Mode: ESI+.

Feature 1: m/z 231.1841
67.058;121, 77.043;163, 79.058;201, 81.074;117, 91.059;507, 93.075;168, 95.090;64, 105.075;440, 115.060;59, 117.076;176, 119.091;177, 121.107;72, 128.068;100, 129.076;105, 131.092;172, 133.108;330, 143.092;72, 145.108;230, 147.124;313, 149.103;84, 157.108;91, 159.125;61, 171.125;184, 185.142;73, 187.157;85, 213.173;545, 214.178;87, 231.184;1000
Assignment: Mass differences fit H2O to 213.173, C2H6O to 185.142. Elutes at 13.4 min.

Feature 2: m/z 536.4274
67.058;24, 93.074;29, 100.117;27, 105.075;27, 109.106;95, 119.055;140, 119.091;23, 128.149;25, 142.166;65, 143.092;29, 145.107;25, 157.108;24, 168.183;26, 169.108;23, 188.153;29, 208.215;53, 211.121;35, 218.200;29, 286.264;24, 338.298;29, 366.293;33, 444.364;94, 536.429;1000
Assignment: By mass alone: 169.108 C7H13N4O+, 157.108 C6H13N4O+. Elutes at 15.2 min.

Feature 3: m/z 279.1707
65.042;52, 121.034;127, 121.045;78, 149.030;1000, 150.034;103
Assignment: Tentative composition C15H23N2O3+. Much of the strong signal is not assigned to this ion. Elutes at 16.2 min.

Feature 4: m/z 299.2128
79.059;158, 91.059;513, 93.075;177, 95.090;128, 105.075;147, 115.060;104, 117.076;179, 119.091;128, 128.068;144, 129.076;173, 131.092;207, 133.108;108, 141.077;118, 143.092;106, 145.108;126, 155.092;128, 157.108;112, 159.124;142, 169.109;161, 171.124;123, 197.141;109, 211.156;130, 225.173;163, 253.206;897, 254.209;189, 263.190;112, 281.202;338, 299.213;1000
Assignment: Mass differences fit H2O to 281.202. Elutes at 14.5 min.

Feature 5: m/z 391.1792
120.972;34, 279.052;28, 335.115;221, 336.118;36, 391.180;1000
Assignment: [M+H]+ of C21H27ClN2O3, probably COc1cc(C=C(CCCCl)C(=O)OC(C)(C)C)ccc1-n1cnc(C)c1. (p = 0.70). Elutes at 16.2 min.
Possible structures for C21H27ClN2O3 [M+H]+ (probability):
  COc1cc(C=C(CCCCl)C(=O)OC(C)(C)C)ccc1-n1cnc(C)c1 0.70
  none of these 0.30
Peak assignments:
  335.115 C17H20ClN2O3+ (loss of C4H8)
  391.180 precursor

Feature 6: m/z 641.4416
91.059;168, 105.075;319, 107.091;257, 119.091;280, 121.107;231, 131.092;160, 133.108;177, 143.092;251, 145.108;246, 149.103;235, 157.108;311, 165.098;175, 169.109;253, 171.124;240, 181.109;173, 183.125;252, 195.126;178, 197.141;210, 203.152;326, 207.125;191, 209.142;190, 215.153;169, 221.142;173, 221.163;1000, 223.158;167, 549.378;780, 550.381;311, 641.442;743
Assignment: By mass alone: 157.108 C6H13N4O+, 145.108 C5H13N4O+, 143.092 C5H11N4O+. Elutes at 16.5 min.

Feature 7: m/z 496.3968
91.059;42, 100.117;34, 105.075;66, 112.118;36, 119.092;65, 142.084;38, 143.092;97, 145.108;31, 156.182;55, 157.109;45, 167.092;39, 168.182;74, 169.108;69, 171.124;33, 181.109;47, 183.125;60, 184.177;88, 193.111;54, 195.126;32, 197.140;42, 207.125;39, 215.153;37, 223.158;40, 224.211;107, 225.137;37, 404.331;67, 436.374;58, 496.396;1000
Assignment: Mass differences fit C2H4O2 to 436.374. By mass alone: 169.108 C7H13N4O+, 143.092 C5H11N4O+. Elutes at 15.3 min.

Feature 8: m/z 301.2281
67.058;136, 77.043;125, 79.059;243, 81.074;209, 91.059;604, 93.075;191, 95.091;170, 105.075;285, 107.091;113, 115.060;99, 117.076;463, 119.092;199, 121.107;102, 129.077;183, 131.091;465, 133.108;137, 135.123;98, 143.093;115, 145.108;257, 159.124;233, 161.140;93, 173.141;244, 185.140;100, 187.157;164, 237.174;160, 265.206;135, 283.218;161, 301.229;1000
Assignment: Mass differences fit H2O to 283.218, 2 H2O to 265.206. Elutes at 15.1 min.

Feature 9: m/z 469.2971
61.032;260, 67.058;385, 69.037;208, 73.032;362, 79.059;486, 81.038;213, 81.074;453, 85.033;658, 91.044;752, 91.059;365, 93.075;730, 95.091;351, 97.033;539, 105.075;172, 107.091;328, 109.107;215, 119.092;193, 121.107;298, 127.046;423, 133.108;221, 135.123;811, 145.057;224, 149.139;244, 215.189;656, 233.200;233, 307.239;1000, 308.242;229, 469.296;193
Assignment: By mass alone: 149.139 C5H17N4O+. Elutes at 14.0 min.

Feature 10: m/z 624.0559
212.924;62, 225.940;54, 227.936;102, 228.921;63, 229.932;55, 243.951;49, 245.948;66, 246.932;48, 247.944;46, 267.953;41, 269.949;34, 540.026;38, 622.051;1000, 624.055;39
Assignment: Likely inorganic or metal-containing ion. (p = 0.80). Elutes at 1.2 min.

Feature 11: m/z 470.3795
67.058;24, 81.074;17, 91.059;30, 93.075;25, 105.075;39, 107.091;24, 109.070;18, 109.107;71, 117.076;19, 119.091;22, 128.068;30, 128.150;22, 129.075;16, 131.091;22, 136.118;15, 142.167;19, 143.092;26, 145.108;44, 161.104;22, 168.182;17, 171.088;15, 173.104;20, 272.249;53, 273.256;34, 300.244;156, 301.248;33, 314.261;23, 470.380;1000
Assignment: By mass alone: 145.108 C5H13N4O+, 143.092 C5H11N4O+. Elutes at 13.1 min.

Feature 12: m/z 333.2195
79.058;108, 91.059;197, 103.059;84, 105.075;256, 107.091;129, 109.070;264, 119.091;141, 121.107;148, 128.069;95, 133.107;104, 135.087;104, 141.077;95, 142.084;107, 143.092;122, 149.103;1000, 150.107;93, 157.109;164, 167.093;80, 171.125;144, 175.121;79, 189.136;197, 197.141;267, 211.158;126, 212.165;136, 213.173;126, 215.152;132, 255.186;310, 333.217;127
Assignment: Unknown. Elutes at 13.7 min.

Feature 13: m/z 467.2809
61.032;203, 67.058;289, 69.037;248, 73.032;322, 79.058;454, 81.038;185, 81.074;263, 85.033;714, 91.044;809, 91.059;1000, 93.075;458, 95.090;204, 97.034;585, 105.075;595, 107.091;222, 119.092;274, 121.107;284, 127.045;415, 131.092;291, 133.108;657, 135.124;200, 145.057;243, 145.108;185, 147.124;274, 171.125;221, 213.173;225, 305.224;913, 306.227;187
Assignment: By mass alone: 147.124 C5H15N4O+, 145.108 C5H13N4O+. Elutes at 13.4 min.

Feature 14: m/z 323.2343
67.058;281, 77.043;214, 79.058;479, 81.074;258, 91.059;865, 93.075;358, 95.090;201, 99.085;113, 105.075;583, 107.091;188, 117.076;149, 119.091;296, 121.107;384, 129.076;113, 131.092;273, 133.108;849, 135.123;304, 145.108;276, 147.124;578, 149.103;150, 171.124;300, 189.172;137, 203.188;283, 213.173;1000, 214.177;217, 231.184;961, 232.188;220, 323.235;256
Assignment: Unassigned. Elutes at 15.1 min.

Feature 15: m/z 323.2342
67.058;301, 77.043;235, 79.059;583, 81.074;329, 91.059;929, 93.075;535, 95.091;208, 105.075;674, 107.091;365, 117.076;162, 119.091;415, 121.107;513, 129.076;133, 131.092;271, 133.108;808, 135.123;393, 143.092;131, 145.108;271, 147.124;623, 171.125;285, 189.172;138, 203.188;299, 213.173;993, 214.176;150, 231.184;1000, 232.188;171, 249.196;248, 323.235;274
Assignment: Not annotated. Elutes at 13.4 min.

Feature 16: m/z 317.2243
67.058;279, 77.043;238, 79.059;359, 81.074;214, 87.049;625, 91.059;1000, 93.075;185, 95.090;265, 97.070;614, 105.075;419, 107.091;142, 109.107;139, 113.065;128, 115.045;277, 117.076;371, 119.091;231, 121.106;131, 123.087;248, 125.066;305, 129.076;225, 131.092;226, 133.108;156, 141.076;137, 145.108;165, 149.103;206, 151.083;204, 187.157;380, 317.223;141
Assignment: Not annotated. Elutes at 16.0 min.

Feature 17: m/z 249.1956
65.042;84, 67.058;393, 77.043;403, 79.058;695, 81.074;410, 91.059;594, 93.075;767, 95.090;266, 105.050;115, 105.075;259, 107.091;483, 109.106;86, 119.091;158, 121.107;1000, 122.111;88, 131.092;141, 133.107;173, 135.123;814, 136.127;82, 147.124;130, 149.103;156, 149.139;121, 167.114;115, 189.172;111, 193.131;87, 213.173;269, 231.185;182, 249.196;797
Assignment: Mass differences fit H2O to 231.185. Elutes at 15.9 min.

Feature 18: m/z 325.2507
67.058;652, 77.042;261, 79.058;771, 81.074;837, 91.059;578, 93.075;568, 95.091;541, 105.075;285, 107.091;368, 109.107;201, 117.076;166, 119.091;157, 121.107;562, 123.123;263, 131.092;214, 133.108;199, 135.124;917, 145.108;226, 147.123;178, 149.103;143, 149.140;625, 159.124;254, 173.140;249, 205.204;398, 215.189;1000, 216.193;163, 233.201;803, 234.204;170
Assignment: No annotation. Elutes at 14.0 min.

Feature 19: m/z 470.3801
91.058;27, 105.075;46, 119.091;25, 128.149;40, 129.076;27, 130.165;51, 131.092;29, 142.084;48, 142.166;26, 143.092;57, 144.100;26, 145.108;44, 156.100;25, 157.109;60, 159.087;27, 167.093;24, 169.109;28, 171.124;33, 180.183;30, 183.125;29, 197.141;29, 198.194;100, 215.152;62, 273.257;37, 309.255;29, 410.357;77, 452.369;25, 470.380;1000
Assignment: Mass differences fit H2O to 452.369. By mass alone: 157.109 C6H13N4O+, 145.108 C5H13N4O+. Elutes at 14.6 min.

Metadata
Organism: Pseudo-nitzschia multistriata
MS platform: Bruker Daltonics maXis series
Material: cell pellet endo-metabolites
Medium: artificial sea water
Project: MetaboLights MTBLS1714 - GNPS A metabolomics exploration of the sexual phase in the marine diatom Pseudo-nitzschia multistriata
